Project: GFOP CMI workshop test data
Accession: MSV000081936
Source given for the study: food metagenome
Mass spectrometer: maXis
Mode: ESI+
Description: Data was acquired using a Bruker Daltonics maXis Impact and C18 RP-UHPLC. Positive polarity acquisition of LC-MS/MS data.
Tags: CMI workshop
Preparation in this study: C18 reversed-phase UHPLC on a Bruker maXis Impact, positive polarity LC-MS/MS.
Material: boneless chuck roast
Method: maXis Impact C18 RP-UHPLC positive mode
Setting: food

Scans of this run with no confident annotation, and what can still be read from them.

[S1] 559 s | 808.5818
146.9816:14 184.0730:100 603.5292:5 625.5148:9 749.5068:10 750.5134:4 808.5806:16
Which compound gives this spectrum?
Ion formula probably C44H84NNaO8P+. Class: Glycerophospholipids. This scan alone may not settle the call. Estimated probability 0.88.
Assigned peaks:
- 146.9816 C2H5NaO4P+
- 749.5068 C41H75NaO8P+ loss of C3H9N
- 808.5806 C44H84NNaO8P+ (precursor)

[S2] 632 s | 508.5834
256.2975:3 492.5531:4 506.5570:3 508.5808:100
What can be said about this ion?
Ion formula probably C35H74N+. This scan alone may not settle the call. Estimated probability 0.88.
Assigned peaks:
- 256.2975 C17H38N+
- 492.5531 C34H70N+ loss of CH4
- 508.5808 C35H74N+ (precursor)
Candidates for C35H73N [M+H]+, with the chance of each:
- N-heptadecyl-N-methylheptadecan-1-amine, CCCCCCCCCCCCCCCCCN(C)CCCCCCCCCCCCCCCCC: 9%
- N-heptadecan-2-yloctadecan-1-amine, CCCCCCCCCCCCCCCCCCNC(C)CCCCCCCCCCCCCCC: 3%
- none of these: 88%

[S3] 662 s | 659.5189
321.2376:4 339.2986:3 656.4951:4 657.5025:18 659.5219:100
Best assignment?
Composition C39H72NaO6+; not identified further. This scan alone may not settle the call.

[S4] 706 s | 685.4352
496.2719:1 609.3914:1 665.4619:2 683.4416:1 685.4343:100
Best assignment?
Ion formula probably C42H63NaO4P+. This ion alone may not settle the call.

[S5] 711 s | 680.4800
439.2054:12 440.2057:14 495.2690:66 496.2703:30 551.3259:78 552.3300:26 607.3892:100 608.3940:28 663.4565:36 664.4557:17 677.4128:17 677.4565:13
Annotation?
[M+NH4]+ of C42H63O4P, probably Tris(2,4-di-tert-butylphenyl)phosphate, CC(C)(C)c1ccc(OP(=O)(Oc2ccc(C(C)(C)C)cc2C(C)(C)C)Oc2ccc(C(C)(C)C)cc2C(C)(C)C)c(C(C)(C)C)c1. Class: Organic phosphoric acids and derivatives. Estimated probability 0.74.
Assigned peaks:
- 439.2054 C26H32O4P+
- 495.2690 C30H40O4P+
- 551.3259 C34H48O4P+
- 607.3892 C38H56O4P+ loss of C4H11N
- 663.4565 C42H64O4P+ loss of NH3
Candidates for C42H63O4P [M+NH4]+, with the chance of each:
- Tris(2,4-di-tert-butylphenyl)phosphate, CC(C)(C)c1ccc(OP(=O)(Oc2ccc(C(C)(C)C)cc2C(C)(C)C)Oc2ccc(C(C)(C)C)cc2C(C)(C)C)c(C(C)(C)C)c1: 74%
- none of these: 26%

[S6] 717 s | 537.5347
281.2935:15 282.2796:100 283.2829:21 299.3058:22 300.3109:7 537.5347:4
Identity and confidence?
Tentatively N-[2-(hexadecanoylamino)ethyl]hexadecanamide, CCCCCCCCCCCCCCCC(=O)NCCNC(=O)CCCCCCCCCCCCCCC or a related isomer (C34H68N2O2, [M+H]+). Class: Fatty Acyls. Estimated probability 0.68.
Assigned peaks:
- 281.2935 C18H37N2+
- 282.2796 C18H36NO+
- 299.3058 C18H39N2O+
- 537.5347 C34H69N2O2+ (precursor)
Candidates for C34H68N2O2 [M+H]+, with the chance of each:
- N-[2-(hexadecanoylamino)ethyl]hexadecanamide, CCCCCCCCCCCCCCCC(=O)NCCNC(=O)CCCCCCCCCCCCCCC: 68%
- none of these: 32%

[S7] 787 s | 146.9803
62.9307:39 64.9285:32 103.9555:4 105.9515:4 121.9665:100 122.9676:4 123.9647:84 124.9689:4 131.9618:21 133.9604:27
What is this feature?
Likely inorganic or metal-containing ion. Estimated probability 0.80.
